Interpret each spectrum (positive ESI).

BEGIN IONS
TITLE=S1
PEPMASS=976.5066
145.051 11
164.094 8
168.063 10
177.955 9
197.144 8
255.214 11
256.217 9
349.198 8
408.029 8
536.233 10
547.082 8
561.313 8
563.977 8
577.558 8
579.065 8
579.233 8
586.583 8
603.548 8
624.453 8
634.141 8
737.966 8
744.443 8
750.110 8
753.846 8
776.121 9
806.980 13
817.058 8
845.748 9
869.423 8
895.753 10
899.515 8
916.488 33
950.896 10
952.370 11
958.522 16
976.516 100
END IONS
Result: Tentative composition C47H78NO20+. This scan alone may not settle the call. Retention 190 s.

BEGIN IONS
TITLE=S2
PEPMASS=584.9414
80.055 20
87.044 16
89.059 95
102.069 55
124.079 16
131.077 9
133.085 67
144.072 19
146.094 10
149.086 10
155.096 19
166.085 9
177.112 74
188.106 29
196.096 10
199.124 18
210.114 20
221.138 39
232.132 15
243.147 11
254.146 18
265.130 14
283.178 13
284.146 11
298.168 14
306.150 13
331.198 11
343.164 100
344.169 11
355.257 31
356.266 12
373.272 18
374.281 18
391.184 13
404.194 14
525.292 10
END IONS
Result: Fragments with one fitting formula: 89.059 C4H9O2+, 87.044 C4H7O2+. Often a marker: 89.059 (polyethylene glycol unit); isomers are possible. Formula: undetermined. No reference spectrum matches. Retention 249 s.

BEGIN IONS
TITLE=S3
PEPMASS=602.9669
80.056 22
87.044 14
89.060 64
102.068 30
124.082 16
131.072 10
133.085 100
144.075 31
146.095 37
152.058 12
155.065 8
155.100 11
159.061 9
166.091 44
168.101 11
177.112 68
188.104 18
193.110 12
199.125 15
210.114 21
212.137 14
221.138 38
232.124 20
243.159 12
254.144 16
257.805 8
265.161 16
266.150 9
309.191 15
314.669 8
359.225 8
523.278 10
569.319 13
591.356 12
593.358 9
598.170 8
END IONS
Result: Fragments with one fitting formula: 89.060 C4H9O2+, 87.044 C4H7O2+. Often a marker: 89.060 (polyethylene glycol unit); isomers are possible. Formula: undetermined. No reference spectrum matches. Retention 250 s.

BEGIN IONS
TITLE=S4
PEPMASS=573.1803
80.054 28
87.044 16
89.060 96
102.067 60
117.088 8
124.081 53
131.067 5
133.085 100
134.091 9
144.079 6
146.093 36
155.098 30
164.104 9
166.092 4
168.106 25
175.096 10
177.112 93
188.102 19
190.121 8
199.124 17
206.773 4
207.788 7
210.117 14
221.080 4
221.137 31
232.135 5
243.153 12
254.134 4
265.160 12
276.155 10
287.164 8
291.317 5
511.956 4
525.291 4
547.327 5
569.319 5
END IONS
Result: Fragments with one fitting formula: 89.060 C4H9O2+, 87.044 C4H7O2+. Often a marker: 89.060 (polyethylene glycol unit); isomers are possible. Formula: undetermined. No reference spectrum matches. Retention 256 s.

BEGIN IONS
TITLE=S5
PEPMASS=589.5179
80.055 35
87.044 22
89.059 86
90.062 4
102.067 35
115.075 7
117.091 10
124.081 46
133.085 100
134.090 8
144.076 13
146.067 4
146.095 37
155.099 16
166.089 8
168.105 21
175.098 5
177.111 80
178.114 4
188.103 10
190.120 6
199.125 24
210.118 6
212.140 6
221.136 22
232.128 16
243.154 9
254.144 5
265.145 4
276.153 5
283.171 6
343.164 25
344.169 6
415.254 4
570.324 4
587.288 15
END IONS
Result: Fragments with one fitting formula: 144.076 C5H10N3O2+, 89.059 C4H9O2+, 87.044 C4H7O2+. Often a marker: 89.059 (polyethylene glycol unit); isomers are possible. Formula: undetermined. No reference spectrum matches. Retention 257 s.

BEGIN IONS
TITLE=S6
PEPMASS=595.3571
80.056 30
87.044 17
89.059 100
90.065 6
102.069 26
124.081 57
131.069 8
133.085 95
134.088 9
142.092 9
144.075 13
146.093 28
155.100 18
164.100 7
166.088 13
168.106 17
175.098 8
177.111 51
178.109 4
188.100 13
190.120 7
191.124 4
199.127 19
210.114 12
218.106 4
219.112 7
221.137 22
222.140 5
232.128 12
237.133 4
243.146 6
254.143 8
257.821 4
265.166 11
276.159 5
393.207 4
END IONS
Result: Fragments with one fitting formula: 166.088 C9H12NO2+, 89.059 C4H9O2+, 87.044 C4H7O2+. Often a marker: 89.059 (polyethylene glycol unit); isomers are possible. Formula: undetermined. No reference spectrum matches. Retention 257 s.

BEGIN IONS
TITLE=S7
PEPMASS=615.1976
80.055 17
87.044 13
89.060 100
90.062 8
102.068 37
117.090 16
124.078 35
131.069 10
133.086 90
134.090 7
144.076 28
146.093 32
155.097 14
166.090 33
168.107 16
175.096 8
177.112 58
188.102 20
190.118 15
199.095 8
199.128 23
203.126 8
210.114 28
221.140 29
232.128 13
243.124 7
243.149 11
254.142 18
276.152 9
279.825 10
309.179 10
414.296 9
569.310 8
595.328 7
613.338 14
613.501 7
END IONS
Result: Fragments with one fitting formula: 144.076 C5H10N3O2+, 89.060 C4H9O2+, 87.044 C4H7O2+. Often a marker: 89.060 (polyethylene glycol unit); isomers are possible. Formula: undetermined. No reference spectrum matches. Retention 258 s.

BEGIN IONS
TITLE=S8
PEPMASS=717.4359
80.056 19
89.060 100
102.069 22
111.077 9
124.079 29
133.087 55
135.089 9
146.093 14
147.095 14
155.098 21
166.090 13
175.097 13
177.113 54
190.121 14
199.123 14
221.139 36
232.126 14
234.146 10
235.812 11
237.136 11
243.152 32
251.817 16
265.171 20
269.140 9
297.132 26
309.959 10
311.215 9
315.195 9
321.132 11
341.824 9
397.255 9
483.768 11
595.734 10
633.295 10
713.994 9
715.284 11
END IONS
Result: Fragments with one fitting formula: 133.087 C6H13O3+, 89.060 C4H9O2+. Often a marker: 133.087 (polyethylene glycol unit), 89.060 (polyethylene glycol unit); isomers are possible. Formula: undetermined. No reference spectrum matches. Retention 258 s.

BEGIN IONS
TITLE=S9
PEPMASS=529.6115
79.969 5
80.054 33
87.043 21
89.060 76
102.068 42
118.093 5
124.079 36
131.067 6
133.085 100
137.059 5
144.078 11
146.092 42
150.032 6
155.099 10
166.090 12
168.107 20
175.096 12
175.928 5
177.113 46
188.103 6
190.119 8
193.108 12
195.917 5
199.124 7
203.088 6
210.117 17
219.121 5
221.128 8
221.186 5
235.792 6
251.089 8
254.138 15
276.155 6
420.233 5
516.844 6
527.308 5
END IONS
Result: Fragments with one fitting formula: 89.060 C4H9O2+, 87.043 C4H7O2+. Often a marker: 89.060 (polyethylene glycol unit); isomers are possible. Formula: undetermined. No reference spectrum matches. Retention 258 s.

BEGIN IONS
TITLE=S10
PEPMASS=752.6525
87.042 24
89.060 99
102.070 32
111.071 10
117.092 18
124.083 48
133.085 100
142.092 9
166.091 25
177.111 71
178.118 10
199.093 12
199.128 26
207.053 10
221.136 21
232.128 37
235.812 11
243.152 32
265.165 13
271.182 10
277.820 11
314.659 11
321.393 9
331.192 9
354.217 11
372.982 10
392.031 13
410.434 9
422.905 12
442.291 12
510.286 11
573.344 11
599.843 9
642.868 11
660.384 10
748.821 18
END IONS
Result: Fragments with one fitting formula: 117.092 C6H13O2+, 89.060 C4H9O2+. Often a marker: 89.060 (polyethylene glycol unit); isomers are possible. Formula: undetermined. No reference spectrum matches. Retention 259 s.

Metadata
Organism or sample type: Homo sapiens
Acquired on: impact
Study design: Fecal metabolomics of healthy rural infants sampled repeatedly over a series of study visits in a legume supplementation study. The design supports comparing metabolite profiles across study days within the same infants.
Time: day 12
Method: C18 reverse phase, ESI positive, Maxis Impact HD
Material: feces
Extract: ethanol-water (9:1)
Clinical group: healthy
Title: Malawi Legume Study
